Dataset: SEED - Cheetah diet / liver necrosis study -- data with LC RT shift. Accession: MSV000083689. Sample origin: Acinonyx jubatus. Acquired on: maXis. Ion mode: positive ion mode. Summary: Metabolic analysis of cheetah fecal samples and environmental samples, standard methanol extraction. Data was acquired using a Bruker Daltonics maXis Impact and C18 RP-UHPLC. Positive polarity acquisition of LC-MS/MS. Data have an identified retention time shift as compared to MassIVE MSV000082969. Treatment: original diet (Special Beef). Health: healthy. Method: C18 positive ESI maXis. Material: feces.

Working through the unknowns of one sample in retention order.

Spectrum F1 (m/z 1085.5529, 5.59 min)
vs, over 60%: 423.3636 [C30H47O+]. s, 25 to 60%: 424.3667 / 145.0494 [C6H9O4+]. m, 5 to 25%: 599.3950 [C36H55O7+] / 581.3849 / 567.4045 / 425.3720 / 406.3564 / 405.3522 [C30H45+] / 365.3210 [C27H41+] / 217.1954 [C16H25+] / 203.1800 [C15H23+] / 163.0600 [C6H11O5+] / 141.0186 [C6H5O4+] / 127.0392 [C6H7O3+]. w, up to 5%: 600.3974 / 568.4052 / 441.3756 / 321.0835 / 205.1597 / 201.1643 [C15H21+] / 189.1640 [C14H21+] / 179.1796 / 177.1639 [C13H21+] / 177.0392 / 159.0279.
Interpretation: [M+H]+ of C54H84O22; probably CC1=C(O)C(=O)CC(OC2CC(C)(C)CC3C4=CCC5C6(C)CCC(OC7OC(C(=O)O)C(O)C(O)C7OC7OC(CO)C(O)C(O)C7OC7OC(CO)C(O)C(O)C7O)C(C)(CO)C6CCC5(C)C4(C)CCC23C)O1 or a near isomer. Class: Prenol lipids. Estimated probability 0.70.
Ranked candidates for C54H84O22 [M+H]+: CC1=C(O)C(=O)CC(OC2CC(C)(C)CC3C4=CCC5C6(C)CCC(OC7OC(C(=O)O)C(O)C(O)C7OC7OC(CO)C(O)C(O)C7OC7OC(CO)C(O)C(O)C7O)C(C)(CO)C6CCC5(C)C4(C)CCC23C)O1: 70%; CC1=C(O)C(=O)CC(OC23CCC(C)(C)CC2C2=CCC4C5(C)CCC(OC6OC(C(=O)O)C(O)C(O)C6OC6OC(CO)C(O)C(O)C6OC6OC(CO)C(O)C(O)C6O)C(C)(CO)C5CCC4(C)C2(C)CC3C)O1: 7%; something else: 23%

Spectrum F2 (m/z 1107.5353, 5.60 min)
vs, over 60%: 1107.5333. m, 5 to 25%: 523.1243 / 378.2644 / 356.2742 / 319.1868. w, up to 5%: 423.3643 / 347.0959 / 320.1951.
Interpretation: Ion formula probably C54H84NaO22+. This scan alone may not settle the call.

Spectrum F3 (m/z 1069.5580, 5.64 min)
vs, over 60%: 423.3627 [C30H47O+]. s, 25 to 60%: 424.3657 / 145.0495 [C6H9O4+]. m, 5 to 25%: 599.3947 [C36H55O7+] / 581.3848 / 568.4075 / 567.4043 / 441.3726 [C30H49O2+] / 425.3691 / 406.3555 / 405.3520 [C30H45+] / 365.3212 [C27H41+] / 217.1952 [C16H25+] / 203.1797 [C15H23+] / 201.1642 [C15H21+] / 147.0648 [C6H11O4+] / 141.0182 [C6H5O4+] / 127.0389 [C6H7O3+]. w, up to 5%: 600.3969 / 205.1595 / 189.1636 [C14H21+] / 177.1640 [C13H21+] / 163.0599 / 159.0291 / 129.0549 [C6H9O3+].
Interpretation: [M+H]+ of C54H84O21; probably Soyasaponin bg, CC1=C(O)C(=O)CC(OC2CC(C)(C)CC3C4=CCC5C6(C)CCC(OC7OC(C(=O)O)C(O)C(O)C7OC7OC(CO)C(O)C(O)C7OC7OC(C)C(O)C(O)C7O)C(C)(CO)C6CCC5(C)C4(C)CCC23C)O1 or a near isomer. Estimated probability 0.72.
Ranked candidates for C54H84O21 [M+H]+: Soyasaponin bg, CC1=C(O)C(=O)CC(OC2CC(C)(C)CC3C4=CCC5C6(C)CCC(OC7OC(C(=O)O)C(O)C(O)C7OC7OC(CO)C(O)C(O)C7OC7OC(C)C(O)C(O)C7O)C(C)(CO)C6CCC5(C)C4(C)CCC23C)O1: 72%; something else: 28%

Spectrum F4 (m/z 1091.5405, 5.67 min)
vs, over 60%: 1091.5422 [precursor]. m, 5 to 25%: 507.1329 / 423.3617 / 145.0495 [C6H9O4+]. w, up to 5%: 981.4755 / 979.4397 / 965.4668 / 964.4545 / 963.4582 / 944.9922 / 815.3772 / 724.3014 / 508.1393 / 491.2422 / 489.1122 / 482.7375 / 482.2402 / 445.1319 [C17H26NaO12+] / 424.3659 / 405.3557 / 331.1013 / 217.1951 [C16H25+] / 147.0654 [C6H11O4+] / 129.0543 [C6H9O3+] / 127.0394 [C6H7O3+] / 101.0222 / 85.0285 [C4H5O2+] / 71.0495 [C4H7O+].
Interpretation: [M+Na]+ of C54H84O21; probably Soyasaponin bg, CC1=C(O)C(=O)CC(OC2CC(C)(C)CC3C4=CCC5C6(C)CCC(OC7OC(C(=O)O)C(O)C(O)C7OC7OC(CO)C(O)C(O)C7OC7OC(C)C(O)C(O)C7O)C(C)(CO)C6CCC5(C)C4(C)CCC23C)O1 or a near isomer. Estimated probability 0.81.
Ranked candidates for C54H84O21 [M+Na]+: Soyasaponin bg, CC1=C(O)C(=O)CC(OC2CC(C)(C)CC3C4=CCC5C6(C)CCC(OC7OC(C(=O)O)C(O)C(O)C7OC7OC(CO)C(O)C(O)C7OC7OC(C)C(O)C(O)C7O)C(C)(CO)C6CCC5(C)C4(C)CCC23C)O1: 81%; something else: 19%

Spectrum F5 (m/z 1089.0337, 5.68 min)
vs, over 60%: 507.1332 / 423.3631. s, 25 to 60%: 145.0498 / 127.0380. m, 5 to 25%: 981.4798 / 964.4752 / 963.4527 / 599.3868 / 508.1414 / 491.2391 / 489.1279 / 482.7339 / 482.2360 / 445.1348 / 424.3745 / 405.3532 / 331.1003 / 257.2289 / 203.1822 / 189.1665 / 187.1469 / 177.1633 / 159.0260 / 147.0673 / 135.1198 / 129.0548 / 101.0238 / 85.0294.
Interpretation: Low-mass fragments fit 129.0548 C6H9O3+, 101.0238 C4H5O3+.

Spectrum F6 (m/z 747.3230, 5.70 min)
vs, over 60%: 461.1915 [C23H29N2O8+]. s, 25 to 60%: 462.1942 / 299.1394 [C17H19N2O3+]. m, 5 to 25%: 463.1989 / 444.1833 / 443.1834 [C23H27N2O7+] / 300.1438 / 241.1337 [C15H17N2O+]. w, up to 5%: 283.1444 [C17H19N2O2+] / 242.1386.
Interpretation: [M+H]+ of C39H46N4O11; a weak lead is C=CC1=C(C)C(=Cc2[nH]c(Cc3[nH]c(C=C4NC(=O)C(C)=C4C=C)c(C)c3CCC(=O)OCC3OC(O)C(O)C(O)C3O)c(CCC(=O)O)c2C)NC1=O or something close to it. Estimated probability 0.52.
Ranked candidates for C39H46N4O11 [M+H]+: C=CC1=C(C)C(=Cc2[nH]c(Cc3[nH]c(C=C4NC(=O)C(C)=C4C=C)c(C)c3CCC(=O)OCC3OC(O)C(O)C(O)C3O)c(CCC(=O)O)c2C)NC1=O: 8%; C=CC1=C(C)C(=Cc2[nH]c(Cc3[nH]c(C=C4NC(=O)C(C)=C4C=C)c(C)c3CCC(=O)O)c(CCC(=O)OC3OC(CO)C(O)C(O)C3O)c2C)NC1=O: 8%; C=CC1=C(C)C(=Cc2[nH]c(Cc3[nH]c(C=C4NC(=O)C(C)=C4C=C)c(C)c3CCC(=O)O)c(CCC(=O)OC3C(O)OC(CO)C(O)C3O)c2C)NC1=O (in silico): 3%; something else: 81%

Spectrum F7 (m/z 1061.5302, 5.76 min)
vs, over 60%: 1061.5312 [precursor]. s, 25 to 60%: 477.1209. m, 5 to 25%: 145.0505 [C6H9O4+]. w, up to 5%: 951.4617 / 933.4443 [C46H70NaO18+] / 913.4493 / 841.9538 / 841.4417 / 768.4325 / 615.3583 [C28H55O14+] / 614.8921 / 478.1258 / 459.1034 / 423.3672 / 415.1252 [C18H23O11+] / 406.3564 / 385.1095 / 301.0909 / 203.1790 [C15H23+] / 175.1474 / 147.0660 [C6H11O4+] / 146.0545 / 129.0545 [C6H9O3+] / 127.0400 [C6H7O3+] / 85.0281 [C4H5O2+].
Interpretation: [M+Na]+ of C53H82O20; a weak lead is 3-Rha(1-2)Ara(1-2)GluA-22-DDMP Soyasaponenol B (NMR), CC1=C(O)C(=O)CC(OC2CC(C)(C)CC3C4=CCC5C6(C)CCC(OC7OC(C(=O)O)C(O)C(O)C7OC7OCC(O)C(O)C7OC7OC(C)C(O)C(O)C7O)C(C)(CO)C6CCC5(C)C4(C)CCC23C)O1 or something close to it. Class: Organooxygen compounds. Estimated probability 0.56.
Ranked candidates for C53H82O20 [M+Na]+: 3-Rha(1-2)Ara(1-2)GluA-22-DDMP Soyasaponenol B (NMR), CC1=C(O)C(=O)CC(OC2CC(C)(C)CC3C4=CCC5C6(C)CCC(OC7OC(C(=O)O)C(O)C(O)C7OC7OCC(O)C(O)C7OC7OC(C)C(O)C(O)C7O)C(C)(CO)C6CCC5(C)C4(C)CCC23C)O1: 40%; something else: 60%

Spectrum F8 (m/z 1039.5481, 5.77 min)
vs, over 60%: 423.3627 [C30H47O+]. s, 25 to 60%: 424.3661 / 145.0499 [C6H9O4+]. m, 5 to 25%: 599.3947 [C36H55O7+] / 581.3848 [C36H53O6+] / 567.4050 / 441.3729 [C30H49O2+] / 425.3691 / 406.3558 / 405.3521 [C30H45+] / 365.3204 [C27H41+] / 217.1953 [C16H25+] / 203.1806 [C15H23+] / 201.1634 [C15H21+] / 189.1646 [C14H21+] / 147.0650 [C6H11O4+] / 141.0180 [C6H5O4+] / 129.0544 [C6H9O3+] / 127.0393 [C6H7O3+]. w, up to 5%: 600.3981 / 582.3845 / 568.4058 / 215.1788 / 205.1953 / 205.1582 [C14H21O+] / 191.1790 / 177.1643 [C13H21+] / 159.0291.
Interpretation: [M+H]+ of C53H82O20; probably 3-Rha(1-2)Ara(1-2)GluA-22-DDMP Soyasaponenol B (NMR), CC1=C(O)C(=O)CC(OC2CC(C)(C)CC3C4=CCC5C6(C)CCC(OC7OC(C(=O)O)C(O)C(O)C7OC7OCC(O)C(O)C7OC7OC(C)C(O)C(O)C7O)C(C)(CO)C6CCC5(C)C4(C)CCC23C)O1 or a near isomer. Class: Organooxygen compounds. Estimated probability 0.80.
Ranked candidates for C53H82O20 [M+H]+: 3-Rha(1-2)Ara(1-2)GluA-22-DDMP Soyasaponenol B (NMR), CC1=C(O)C(=O)CC(OC2CC(C)(C)CC3C4=CCC5C6(C)CCC(OC7OC(C(=O)O)C(O)C(O)C7OC7OCC(O)C(O)C7OC7OC(C)C(O)C(O)C7O)C(C)(CO)C6CCC5(C)C4(C)CCC23C)O1: 80%; something else: 20%

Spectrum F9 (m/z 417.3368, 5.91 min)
vs, over 60%: 119.0855 [C9H11+]. s, 25 to 60%: 177.1267 [C12H17O+]. m, 5 to 25%: 417.3313 / 400.3312 / 399.3262 [C27H43O2+ loss of H2O] / 381.3140 [C27H41O+ loss of 2 H2O] / 271.2051 [C19H27O+] / 223.2048 [C15H27O+] / 215.1447 / 203.1805 [C15H23+] / 175.1111 [C12H15O+] / 163.1102 / 161.1322 [C12H17+] / 159.1164 [C12H15+] / 157.0987 / 149.1331 [C11H17+] / 145.0996 / 135.1173 [C10H15+] / 135.0807 [C9H11O+] / 123.0803 [C8H11O+] / 121.0659 [C8H9O+] / 120.0881 / 109.0642 [C7H9O+] / 107.0870 / 97.0647 [C6H9O+] / 95.0865 [C7H11+] / 93.0704 [C7H9+] / 85.0284 [C4H5O2+].
Interpretation: Likely formula C27H44O3 ([M+H]+, ion C27H45O3+). Class: Steroids and steroid derivatives. Estimated probability 0.73.
Ranked candidates for C27H44O3 [M+H]+: 7alpha,26-dihydroxycholest-4-en-3-one, CC(CO)CCCC(C)C1CCC2C3C(O)CC4=CC(=O)CCC4(C)C3CCC12C: 10%; Calcitriol, C=C1C(=CC=C2CCCC3(C)C2CCC3C(C)CCCC(C)(C)O)CC(O)CC1O: 6%; Secalciferol, C=C1CCC(O)CC1=CC=C1CCCC2(C)C1CCC2C(C)CCC(O)C(C)(C)O: 5%; C=C1CCC(O)CC1=CC=C1CCCC2(C)C1CCC2C(C)CCCC(C)(O)CO: 5%; C=C1CCC(O)(O)CC1=CC=C1CCCC2(C)C1CCC2C(C)CCCC(C)CO: 4%; something else: 70%

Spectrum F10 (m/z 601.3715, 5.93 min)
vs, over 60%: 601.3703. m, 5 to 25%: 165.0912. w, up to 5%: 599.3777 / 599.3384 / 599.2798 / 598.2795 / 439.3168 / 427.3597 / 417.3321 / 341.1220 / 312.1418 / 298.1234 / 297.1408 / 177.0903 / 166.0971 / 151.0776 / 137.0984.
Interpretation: Composition C33H54NaO8+; not identified further. This ion alone may not settle the call.

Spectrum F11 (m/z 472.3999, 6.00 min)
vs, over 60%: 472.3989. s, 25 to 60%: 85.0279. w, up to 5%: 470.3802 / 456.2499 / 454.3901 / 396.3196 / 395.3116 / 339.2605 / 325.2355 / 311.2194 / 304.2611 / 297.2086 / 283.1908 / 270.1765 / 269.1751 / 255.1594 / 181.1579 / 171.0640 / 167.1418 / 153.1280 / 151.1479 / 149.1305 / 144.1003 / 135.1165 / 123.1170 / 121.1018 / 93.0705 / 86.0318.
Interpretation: Ion formula probably C27H54NO5+. This scan alone may not settle the call.

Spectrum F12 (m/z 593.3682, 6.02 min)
vs, over 60%: 399.3262 [C27H43O2+] / 381.3152 [C27H41O+]. s, 25 to 60%: 417.3358 [C27H45O3+] / 400.3270 / 382.3191. m, 5 to 25%: 418.3423 / 363.3049 [C27H39+] / 353.2842 [C25H37O+] / 269.1890 / 259.2419 [C19H31+] / 257.2273 [C19H29+] / 255.1745 [C18H23O+] / 241.1591 [C17H21O+] / 229.1587 [C16H21O+] / 227.1426 [C16H19O+] / 215.1430 [C15H19O+] / 213.1272 [C15H17O+] / 201.1283 [C14H17O+] / 193.1958 [C14H25+] / 189.1273 [C13H17O+] / 185.1313 / 175.1122 [C12H15O+] / 173.0951 / 161.0968 [C11H13O+] / 159.1170 [C12H15+] / 145.1017 [C11H13+] / 123.0807 [C8H11O+] / 121.0660.
Interpretation: Likely formula C33H52O9 ([M+H]+, ion C33H53O9+). Estimated probability 0.75.

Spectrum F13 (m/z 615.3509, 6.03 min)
vs, over 60%: 439.3185 [C27H44NaO3+]. s, 25 to 60%: 457.3270 / 440.3208. m, 5 to 25%: 458.3292 / 217.0323 [C6H10NaO7+]. w, up to 5%: 615.3464 [precursor] / 576.2598 / 417.3352 / 199.0204.
Interpretation: Ion formula probably C33H52NaO9+. This ion alone may not settle the call. Estimated probability 0.73.

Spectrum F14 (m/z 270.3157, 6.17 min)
vs, over 60%: 270.3152 [precursor]. s, 25 to 60%: 158.1905 [C10H24N+]. m, 5 to 25%: 159.1962. w, up to 5%: 156.1751 [C10H22N+].
Interpretation: Likely Dimethyldioctylammonium, CCCCCCCC[N+](C)(C)CCCCCCCC (C18H40N, [M]+). Class: Organonitrogen compounds. Estimated probability 0.83.
Ranked candidates for C18H40N [M]+: Dimethyldioctylammonium, CCCCCCCC[N+](C)(C)CCCCCCCC: 83%; something else: 17%

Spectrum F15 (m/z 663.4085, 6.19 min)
vs, over 60%: 487.3769 [C29H52NaO4+]. s, 25 to 60%: 488.3767. m, 5 to 25%: 663.4030 / 661.3958 / 661.2878 / 469.3609 / 329.1503 / 313.1550 / 282.2789 / 255.1159 / 191.0849 [C15H11+] / 189.0695 [C15H9+] / 174.0554. w, up to 5%: 489.3844 / 383.1588 / 323.1105 [C14H20NaO7+] / 301.1457 / 162.9975.
Interpretation: Likely formula C35H60O10 ([M+Na]+, ion C35H60NaO10+). Class: Steroids and steroid derivatives. Estimated probability 0.80.

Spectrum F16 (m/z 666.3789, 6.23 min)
vs, over 60%: 174.0588 [C7H12NO2S+]. s, 25 to 60%: 349.0850 / 323.1058 / 282.2789 [C18H36NO+] / 217.0621 [C11H9N2O3+] / 191.0854 / 122.0597 [C7H8NO+]. m, 5 to 25%: 622.3934 / 604.3761 / 387.3149 / 386.3066 [C25H40NO2+] / 350.0867 / 324.1092 / 283.2841 / 275.0675 / 235.0743 / 189.0689 [C7H13N2O2S+] / 175.0595 / 163.0870 [C9H11N2O+] / 160.0425 [C6H10NO2S+] / 151.0398 [C8H7O3+] / 146.0627 [C6H12NOS+] / 128.0526 [C6H10NS+] / 123.0622 / 123.0450 [C7H7O2+]. w, up to 5%: 605.3780 / 295.1101 [C14H19N2O3S+] / 176.0556 [C6H10NO5+].
Interpretation: Ion formula probably C34H56N3O8S+. Estimated probability 0.65.

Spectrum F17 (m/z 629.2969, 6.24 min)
vs, over 60%: 313.1553 [C18H21N2O3+]. m, 5 to 25%: 314.1583 / 285.1258 [C19H15N3+•]. w, up to 5%: 317.1487 [C17H21N2O4+] / 315.1671 [C13H23N4O5+] / 315.1307 / 311.1285 / 286.1307.
Interpretation: Ion formula probably C35H41N4O7+. Class: Tetrapyrroles and derivatives. Estimated probability 0.69.

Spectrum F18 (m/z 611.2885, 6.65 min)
vs, over 60%: 611.2862 [precursor] / 311.1409 [C18H19N2O3+]. s, 25 to 60%: 174.0372. m, 5 to 25%: 420.2071 [C28H26N3O+] / 408.2132 [C20H30N3O6+] / 312.1403 [C22H18NO+] / 253.9905. w, up to 5%: 580.2680 / 313.1612.
Interpretation: Likely formula C35H38N4O6 ([M+H]+, ion C35H39N4O6+). Class: Tetrapyrroles and derivatives. This scan alone may not settle the call. Estimated probability 0.88.
Ranked candidates for C35H38N4O6 [M+H]+: C=CC1=C(C)C(C=c2[nH]c(=Cc3[nH]c(C=C4NC(=O)C(C)=C4C=C)c(C)c3CCC(=O)OC)c(CCC(=O)OC)c2C)=NC1=O: 30%; C=CC1=C(C)C(C=C2NC(=O)C(CCC(=O)OC)=C2C)=NC1=Cc1[nH]c(C=C2NC(=O)C(CCC(=O)OC)=C2C)c(C=C)c1C: 3%; C=CC1=C(C)C(=O)NC1=Cc1[nH]c(C=c2[nH]c(=CC3=NC(=O)C(C)=C3C=C)c(C)c2CCC(=O)OC)c(CCC(=O)OC)c1C: 3%; something else: 64%

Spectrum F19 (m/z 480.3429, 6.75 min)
vs, over 60%: 308.2944 [C20H38NO+]. s, 25 to 60%: 309.2977. m, 5 to 25%: 480.3458 [precursor] / 240.0990 [C8H19NO5P+] / 184.0746 / 125.0000 [C2H6O4P+] / 104.1071 [C5H14NO+]. w, up to 5%: 165.0908.
Interpretation: Likely formula C24H50NO6P ([M+H]+, ion C24H51NO6P+). Class: Glycerophospholipids. Estimated probability 0.90.
